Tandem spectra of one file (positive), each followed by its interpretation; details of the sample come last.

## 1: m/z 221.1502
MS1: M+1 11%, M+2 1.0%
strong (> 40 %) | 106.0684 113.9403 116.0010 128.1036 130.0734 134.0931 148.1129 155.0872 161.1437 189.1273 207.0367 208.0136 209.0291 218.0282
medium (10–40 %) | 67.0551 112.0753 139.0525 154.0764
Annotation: Small ions: 67.0551 C5H7+. Elutes at 440 s. CE 15.

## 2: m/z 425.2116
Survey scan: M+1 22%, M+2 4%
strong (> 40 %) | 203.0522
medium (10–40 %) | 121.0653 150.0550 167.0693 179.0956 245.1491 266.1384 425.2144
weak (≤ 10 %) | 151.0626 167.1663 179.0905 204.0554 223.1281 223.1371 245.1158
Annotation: Losses from the precursor: C6H12O6 to 245.1491. Small ions: 121.0653 C8H9O+. Elutes at 379 s. CE 15.

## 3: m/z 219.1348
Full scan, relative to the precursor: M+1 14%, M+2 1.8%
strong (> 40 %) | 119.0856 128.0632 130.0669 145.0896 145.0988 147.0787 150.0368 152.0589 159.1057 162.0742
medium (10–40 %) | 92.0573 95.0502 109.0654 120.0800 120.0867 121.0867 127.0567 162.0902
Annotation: Small ions: 109.0654 C7H9O+, 95.0502 C6H7O+. Elutes at 423 s. CE 15.

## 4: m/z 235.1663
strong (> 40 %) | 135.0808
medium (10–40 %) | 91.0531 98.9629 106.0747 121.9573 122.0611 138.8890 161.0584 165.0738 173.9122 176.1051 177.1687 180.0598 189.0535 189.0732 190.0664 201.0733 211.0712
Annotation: No annotation. The spectrum may be mixed. Elutes at 466 s. CE 15.

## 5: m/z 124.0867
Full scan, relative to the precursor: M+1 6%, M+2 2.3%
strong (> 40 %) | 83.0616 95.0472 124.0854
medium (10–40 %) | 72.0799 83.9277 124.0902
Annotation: Composition C6H10N3+; not identified further. Elutes at 586 s. CE 15.

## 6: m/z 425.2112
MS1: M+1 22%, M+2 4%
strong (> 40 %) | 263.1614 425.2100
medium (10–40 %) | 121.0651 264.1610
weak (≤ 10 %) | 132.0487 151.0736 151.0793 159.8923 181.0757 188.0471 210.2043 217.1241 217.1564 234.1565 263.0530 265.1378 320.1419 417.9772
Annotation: Losses from the precursor: C6H10O5 to 263.1614. Small ions: 121.0651 C8H9O+. Elutes at 409 s. CE 15.

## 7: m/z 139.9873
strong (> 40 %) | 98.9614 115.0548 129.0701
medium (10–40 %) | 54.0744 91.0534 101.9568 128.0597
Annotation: Not annotated. The spectrum may be mixed. Elutes at 481 s. CE 15.

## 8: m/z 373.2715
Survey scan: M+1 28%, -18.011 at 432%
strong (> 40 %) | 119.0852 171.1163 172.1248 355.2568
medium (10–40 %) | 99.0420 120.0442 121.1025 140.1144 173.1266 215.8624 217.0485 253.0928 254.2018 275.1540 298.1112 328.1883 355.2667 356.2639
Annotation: Fragments: 171.1163 C13H15+, 119.0852 C9H11+. Tentative composition C24H37O3+. Some main peaks are unassigned, so the spectrum may be mixed. Elutes at 449 s. CE 15.

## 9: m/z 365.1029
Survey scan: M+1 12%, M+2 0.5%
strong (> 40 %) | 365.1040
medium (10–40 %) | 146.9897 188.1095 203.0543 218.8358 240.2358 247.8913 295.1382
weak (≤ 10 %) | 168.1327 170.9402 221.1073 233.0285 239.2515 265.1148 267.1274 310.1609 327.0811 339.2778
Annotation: Composition C12H22NaO11+; not identified further. This scan alone may not settle the call. Elutes at 585 s. CE 15.

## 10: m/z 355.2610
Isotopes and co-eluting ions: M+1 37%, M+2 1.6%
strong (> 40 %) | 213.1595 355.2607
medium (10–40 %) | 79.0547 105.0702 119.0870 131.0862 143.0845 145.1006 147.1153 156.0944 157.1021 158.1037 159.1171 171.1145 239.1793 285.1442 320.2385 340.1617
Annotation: Composition C24H35O2+; not identified further. Another ion of the same compound would help confirm this. Elutes at 473 s. CE 15.

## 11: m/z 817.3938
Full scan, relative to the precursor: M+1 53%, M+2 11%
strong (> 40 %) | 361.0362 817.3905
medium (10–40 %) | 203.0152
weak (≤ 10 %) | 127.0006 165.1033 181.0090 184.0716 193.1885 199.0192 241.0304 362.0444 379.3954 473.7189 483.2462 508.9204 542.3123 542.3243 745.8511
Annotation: Fragments: 483.2462 C21H39O12+, 379.3954 C26H51O+, 241.0304 C8H10NaO7+, 203.0152 C5H8NaO7+, 127.0006 C3H4NaO4+. Likely formula C41H62O15 ([M+Na]+, ion C41H62NaO15+). Elutes at 506 s. CE 15.
Structure candidates for C41H62O15 [M+Na]+, most likely first: Betavulgaroside IV, CC1(C)CCC2(C(=O)O)CCC3(C)C(=CCC4C5(C)CCC(OC6OC(C(=O)O)C(O)C(OC(OCC(=O)O)C(O)C(=O)O)C6O)C(C)(C)C5CCC43C)C2C1 (48%); none of these (52%)

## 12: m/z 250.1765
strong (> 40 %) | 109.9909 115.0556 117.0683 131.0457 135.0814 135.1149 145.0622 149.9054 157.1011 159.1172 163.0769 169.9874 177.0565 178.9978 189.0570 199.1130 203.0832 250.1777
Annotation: No annotation. The spectrum may be mixed. Elutes at 428 s. CE 15.

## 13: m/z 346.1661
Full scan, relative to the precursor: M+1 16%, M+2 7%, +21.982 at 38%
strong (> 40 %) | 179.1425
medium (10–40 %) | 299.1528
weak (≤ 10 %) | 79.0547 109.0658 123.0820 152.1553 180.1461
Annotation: Fragment formulas: 179.1425 C12H19O+, 109.0658 C7H9O+, 79.0547 C6H7+. Tentative composition C16H28NO5S+. Elutes at 489 s. CE 15.

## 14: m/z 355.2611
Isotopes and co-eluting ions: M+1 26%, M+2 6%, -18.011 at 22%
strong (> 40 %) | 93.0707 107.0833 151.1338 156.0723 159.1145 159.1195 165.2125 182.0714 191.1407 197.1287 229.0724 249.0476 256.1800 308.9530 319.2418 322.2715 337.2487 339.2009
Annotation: Tentative composition C24H35O2+. Another ion of the same compound would help confirm this. Some main peaks are unassigned, so the spectrum may be mixed. Elutes at 463 s. CE 15.

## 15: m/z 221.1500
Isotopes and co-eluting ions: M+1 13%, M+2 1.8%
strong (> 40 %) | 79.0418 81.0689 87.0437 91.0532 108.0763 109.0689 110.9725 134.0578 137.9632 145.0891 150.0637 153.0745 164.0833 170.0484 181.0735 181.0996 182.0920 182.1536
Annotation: Small ions: 87.0437 C4H7O2+. Elutes at 457 s. CE 15.

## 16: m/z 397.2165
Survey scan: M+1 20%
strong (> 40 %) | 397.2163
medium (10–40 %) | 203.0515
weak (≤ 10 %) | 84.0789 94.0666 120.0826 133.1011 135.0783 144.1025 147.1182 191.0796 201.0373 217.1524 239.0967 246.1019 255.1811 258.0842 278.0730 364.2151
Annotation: Small ions: 144.1025 C7H14NO2+, 133.1011 C10H13+. Elutes at 393 s. CE 15.

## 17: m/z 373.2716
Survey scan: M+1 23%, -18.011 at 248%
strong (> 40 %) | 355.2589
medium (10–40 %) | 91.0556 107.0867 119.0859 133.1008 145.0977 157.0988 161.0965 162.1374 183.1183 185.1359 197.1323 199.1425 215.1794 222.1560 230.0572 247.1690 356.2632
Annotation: Fragments: 247.1690 C16H23O2+, 215.1794 C16H23+, 197.1323 C15H17+, 161.0965 C11H13O+, 133.1008 C10H13+, 119.0859 C9H11+. Composition C24H37O3+; not identified further. Elutes at 495 s. CE 15.

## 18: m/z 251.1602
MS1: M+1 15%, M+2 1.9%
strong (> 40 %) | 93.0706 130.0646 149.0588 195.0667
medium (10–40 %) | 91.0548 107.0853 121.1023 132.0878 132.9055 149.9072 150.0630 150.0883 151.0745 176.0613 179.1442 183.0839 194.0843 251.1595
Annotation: Small ions: 93.0706 C7H9+, 91.0548 C7H7+. Often a marker: 91.0548 (benzyl or tropylium); isomers are possible. Elutes at 350 s. CE 15.

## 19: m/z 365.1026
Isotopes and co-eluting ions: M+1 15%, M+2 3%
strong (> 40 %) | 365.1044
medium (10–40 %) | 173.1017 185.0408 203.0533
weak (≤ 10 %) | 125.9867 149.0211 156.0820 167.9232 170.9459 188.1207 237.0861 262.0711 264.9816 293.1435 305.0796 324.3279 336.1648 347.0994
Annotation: Composition C12H22NaO11+; not identified further. Elutes at 574 s. CE 15.

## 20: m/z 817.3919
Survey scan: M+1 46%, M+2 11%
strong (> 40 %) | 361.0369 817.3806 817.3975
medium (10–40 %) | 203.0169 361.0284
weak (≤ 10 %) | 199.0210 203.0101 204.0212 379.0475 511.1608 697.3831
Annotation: Assigned ions: 697.3831 C36H57O13+, 511.1608 C18H32NaO15+, 199.0210 C6H8NaO6+. Tentative composition C41H62NaO15+. Elutes at 515 s. CE 15.
Structure candidates for C41H62O15 [M+Na]+, most likely first: Betavulgaroside IV, CC1(C)CCC2(C(=O)O)CCC3(C)C(=CCC4C5(C)CCC(OC6OC(C(=O)O)C(O)C(OC(OCC(=O)O)C(O)C(=O)O)C6O)C(C)(C)C5CCC43C)C2C1 (21%); none of these (79%)

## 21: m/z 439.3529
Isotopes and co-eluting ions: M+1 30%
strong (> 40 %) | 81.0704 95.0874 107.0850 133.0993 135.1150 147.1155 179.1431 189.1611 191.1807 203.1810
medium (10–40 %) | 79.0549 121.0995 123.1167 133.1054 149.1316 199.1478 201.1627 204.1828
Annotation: Composition C30H47O2+; not identified further. This scan alone may not settle the call. Some main peaks are unassigned, so the spectrum may be mixed. Elutes at 486 s. CE 15.

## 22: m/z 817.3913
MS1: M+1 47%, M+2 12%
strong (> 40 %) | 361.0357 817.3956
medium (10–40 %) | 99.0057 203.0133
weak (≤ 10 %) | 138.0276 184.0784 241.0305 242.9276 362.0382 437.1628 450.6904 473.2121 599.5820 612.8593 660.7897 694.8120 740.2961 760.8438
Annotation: Fragments: 473.2121 C24H34NaO8+, 241.0305 C8H10NaO7+, 99.0057 C2H4NaO3+. Tentative composition C41H62NaO15+. Elutes at 547 s. CE 15.
Structure candidates for C41H62O15 [M+Na]+, most likely first: Betavulgaroside IV, CC1(C)CCC2(C(=O)O)CCC3(C)C(=CCC4C5(C)CCC(OC6OC(C(=O)O)C(O)C(OC(OCC(=O)O)C(O)C(=O)O)C6O)C(C)(C)C5CCC43C)C2C1 (31%); none of these (69%)

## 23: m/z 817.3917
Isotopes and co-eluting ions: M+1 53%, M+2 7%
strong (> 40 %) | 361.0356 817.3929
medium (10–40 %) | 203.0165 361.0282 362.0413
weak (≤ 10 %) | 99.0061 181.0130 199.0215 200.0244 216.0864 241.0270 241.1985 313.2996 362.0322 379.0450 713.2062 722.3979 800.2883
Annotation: Fragments: 203.0165 C5H8NaO7+, 199.0215 C6H8NaO6+, 181.0130 C8H5O5+, 99.0061 C2H4NaO3+. Tentative composition C41H62NaO15+. Likely class: Prenol lipids. Elutes at 535 s. CE 15.
Structure candidates for C41H62O15 [M+Na]+, most likely first: Betavulgaroside IV, CC1(C)CCC2(C(=O)O)CCC3(C)C(=CCC4C5(C)CCC(OC6OC(C(=O)O)C(O)C(OC(OCC(=O)O)C(O)C(=O)O)C6O)C(C)(C)C5CCC43C)C2C1 (48%); none of these (52%)

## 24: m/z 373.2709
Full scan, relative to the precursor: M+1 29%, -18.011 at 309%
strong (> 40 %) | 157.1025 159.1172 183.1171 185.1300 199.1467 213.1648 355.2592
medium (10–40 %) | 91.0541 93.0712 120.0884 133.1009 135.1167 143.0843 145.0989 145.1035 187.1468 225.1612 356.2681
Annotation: Main product ions: 213.1648 C16H21+, 199.1467 C15H19+, 183.1171 C14H15+, 159.1172 C12H15+, 143.0843 C11H11+, 133.1009 C10H13+. Composition C24H37O3+; not identified further. Elutes at 486 s. CE 15.

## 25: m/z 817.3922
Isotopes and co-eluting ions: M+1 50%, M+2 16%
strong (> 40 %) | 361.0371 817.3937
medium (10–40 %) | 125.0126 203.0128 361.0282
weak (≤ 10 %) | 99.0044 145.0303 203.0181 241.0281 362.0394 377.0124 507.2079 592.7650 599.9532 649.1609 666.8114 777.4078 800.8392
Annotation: Fragments: 203.0181 C7H7O7+, 99.0044 C2H4NaO3+. Tentatively Betavulgaroside IV, CC1(C)CCC2(C(=O)O)CCC3(C)C(=CCC4C5(C)CCC(OC6OC(C(=O)O)C(O)C(OC(OCC(=O)O)C(O)C(=O)O)C6O)C(C)(C)C5CCC43C)C2C1 or a related isomer (C41H62O15, [M+Na]+). Elutes at 482 s. CE 15.
Structure candidates for C41H62O15 [M+Na]+, most likely first: Betavulgaroside IV, CC1(C)CCC2(C(=O)O)CCC3(C)C(=CCC4C5(C)CCC(OC6OC(C(=O)O)C(O)C(OC(OCC(=O)O)C(O)C(=O)O)C6O)C(C)(C)C5CCC43C)C2C1 (57%); none of these (43%)

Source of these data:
Mass spectrometer: Waters SYNAPT G2-S
